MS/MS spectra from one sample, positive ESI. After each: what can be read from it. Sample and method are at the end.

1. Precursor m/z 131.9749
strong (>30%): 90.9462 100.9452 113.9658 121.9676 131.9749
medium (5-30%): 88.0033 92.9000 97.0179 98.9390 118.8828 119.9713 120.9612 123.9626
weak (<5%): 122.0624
Reads as inorganic or metal-containing ion. Retention time: 756 s.

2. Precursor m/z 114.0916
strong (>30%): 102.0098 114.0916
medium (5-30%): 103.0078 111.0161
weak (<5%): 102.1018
Composition C6H12NO+; not identified further. Some main peaks are unassigned, so the spectrum may be mixed. Retention time: 717 s.

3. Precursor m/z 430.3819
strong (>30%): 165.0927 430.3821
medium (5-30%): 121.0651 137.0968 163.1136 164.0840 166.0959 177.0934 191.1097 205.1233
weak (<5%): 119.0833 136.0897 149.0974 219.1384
By mass alone: 137.0968 C9H13O+, 121.0651 C8H9O+. Formula: undetermined. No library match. Retention time: 546 s.

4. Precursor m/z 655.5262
strong (>30%): 106.0505 [C3H8NO3+] 145.0616 [C5H9N2O3+] 308.2594 [C19H34NO2+] 309.2673 326.2703 [C19H36NO3+] 413.3053 637.5182 [C37H69N2O6+ (H2O lost)]
medium (5-30%): 97.1018 [C7H13+] 233.2281 251.2391 280.2637 [C18H34NO+] 330.2621 395.2951 655.5251 [precursor]
Ion C37H71N2O7+, likely [M+H]+ of C37H70N2O7; structure open. Class: Carboxylic acids and derivatives. Retention time: 495 s.
Ranked candidates for C37H70N2O7 [M+H]+: 0.30 CC(C)CCCCCCCCCCCC(=O)OC(CCCCCCCCCCCC(C)C)CC(=O)NCC(=O)NC(CO)C(=O)O | 0.13 NAGlySer 15:0/17:0, CCCCCCCCCCCCCCC(=O)OC(CCCCCCCC)CCCCCCCC(=O)NCC(=O)NC(CO)C(=O)O | 0.57 not listed

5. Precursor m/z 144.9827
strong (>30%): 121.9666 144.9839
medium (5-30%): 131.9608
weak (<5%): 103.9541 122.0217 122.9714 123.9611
Reads as inorganic or metal-containing ion. Retention time: 700 s.

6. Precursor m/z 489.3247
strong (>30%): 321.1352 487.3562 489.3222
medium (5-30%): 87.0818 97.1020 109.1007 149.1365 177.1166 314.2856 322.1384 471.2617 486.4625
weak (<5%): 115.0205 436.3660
By mass alone: 97.1020 C7H13+. Formula: undetermined. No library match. Retention time: 706 s.

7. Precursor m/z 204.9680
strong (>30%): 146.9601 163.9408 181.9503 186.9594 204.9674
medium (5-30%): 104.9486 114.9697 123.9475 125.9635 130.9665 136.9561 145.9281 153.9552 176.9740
Reads as inorganic or metal-containing ion. Retention time: 775 s.

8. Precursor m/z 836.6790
strong (>30%): 227.2014 [C14H27O2+] 255.2331 [C16H31O2+] 283.2640 [C18H35O2+] 311.2958 [C20H39O2+] 836.6825 [precursor]
medium (5-30%): 228.2060 256.2352 284.2685 312.2992
weak (<5%): 285.2758
Tentatively CCCCCCCCCCCCCCCCCC(=O)OCCOCCOCCOCCOCCOCCOCCOCCOC(=O)CCCCCCCCCCC or a related isomer (C46H90O11, [M+NH4]+). Retention time: 548 s.
Ranked candidates for C46H90O11 [M+NH4]+: 0.52 CCCCCCCCCCCCCCCCCC(=O)OCCOCCOCCOCCOCCOCCOCCOCCOC(=O)CCCCCCCCCCC | 0.48 not listed

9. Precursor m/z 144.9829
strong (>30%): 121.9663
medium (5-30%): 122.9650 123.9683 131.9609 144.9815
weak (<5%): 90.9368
Reads as inorganic or metal-containing ion. Retention time: 407 s.

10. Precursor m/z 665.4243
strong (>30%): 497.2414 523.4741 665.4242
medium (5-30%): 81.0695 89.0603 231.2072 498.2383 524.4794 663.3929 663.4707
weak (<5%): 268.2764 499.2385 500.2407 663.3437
By mass alone: 89.0603 C4H9O2+, 81.0695 C6H9+. Formula: undetermined. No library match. Retention time: 703 s.

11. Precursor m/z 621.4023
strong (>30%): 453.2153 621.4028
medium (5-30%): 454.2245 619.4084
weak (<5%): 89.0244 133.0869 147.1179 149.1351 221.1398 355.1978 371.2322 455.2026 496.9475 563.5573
By mass alone: 147.1179 C11H15+, 133.0869 C6H13O3+. Formula: undetermined. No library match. Retention time: 702 s.

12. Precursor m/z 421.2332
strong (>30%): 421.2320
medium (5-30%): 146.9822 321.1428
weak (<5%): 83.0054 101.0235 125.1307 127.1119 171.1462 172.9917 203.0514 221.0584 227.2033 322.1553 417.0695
Composition C18H39NaO7P+; not identified further. Retention time: 700 s.

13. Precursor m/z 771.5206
strong (>30%): 771.5210 [precursor]
medium (5-30%): 545.3296 [C26H50NaO10+]
weak (<5%): 175.1350 227.1999 228.2056 275.1142 [C12H19O7+] 309.2791 [C20H37O2+] 413.2480 457.2753 487.3285 [C26H47O8+] 546.3310 571.3373 768.5620 769.5438
Best ion formula, uncertain: C40H76NaO12+. Retention time: 455 s.

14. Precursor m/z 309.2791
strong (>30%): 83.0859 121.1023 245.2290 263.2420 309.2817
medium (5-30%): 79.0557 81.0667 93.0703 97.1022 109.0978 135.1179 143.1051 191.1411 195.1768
Composition C20H37O2+; not identified further. Retention time: 456 s.

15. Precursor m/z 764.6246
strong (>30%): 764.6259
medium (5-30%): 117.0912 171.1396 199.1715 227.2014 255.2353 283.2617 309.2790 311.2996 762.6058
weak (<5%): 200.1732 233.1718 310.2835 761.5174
By mass alone: 117.0912 C6H13O2+. Formula: undetermined. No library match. Retention time: 499 s.

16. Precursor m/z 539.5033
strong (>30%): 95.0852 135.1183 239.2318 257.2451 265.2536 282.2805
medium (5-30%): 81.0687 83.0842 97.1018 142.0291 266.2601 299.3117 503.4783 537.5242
Best ion formula, uncertain: C34H67O4+. This scan alone may not settle the call. Retention time: 711 s.

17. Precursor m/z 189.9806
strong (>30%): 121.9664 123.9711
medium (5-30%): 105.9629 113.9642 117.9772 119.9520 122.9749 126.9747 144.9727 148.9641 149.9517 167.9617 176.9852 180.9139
Reads as inorganic or metal-containing ion. Retention time: 673 s.

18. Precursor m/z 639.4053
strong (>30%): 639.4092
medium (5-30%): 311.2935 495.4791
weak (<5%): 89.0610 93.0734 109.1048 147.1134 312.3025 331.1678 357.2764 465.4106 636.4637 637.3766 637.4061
By mass alone: 147.1134 C6H15N2O2+. Formula: undetermined. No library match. Retention time: 702 s.

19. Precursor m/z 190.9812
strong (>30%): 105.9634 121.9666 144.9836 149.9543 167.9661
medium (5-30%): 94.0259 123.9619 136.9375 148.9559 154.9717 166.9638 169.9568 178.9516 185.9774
Reads as inorganic or metal-containing ion. Retention time: 761 s.

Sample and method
Species: Homo sapiens
Instrument: maXis
Study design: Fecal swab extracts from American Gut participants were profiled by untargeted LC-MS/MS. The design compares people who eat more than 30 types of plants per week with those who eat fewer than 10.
Run details: material: feces (swab extract); extract: 90% ethanol-water
Title: AMG Veg 500 09222016
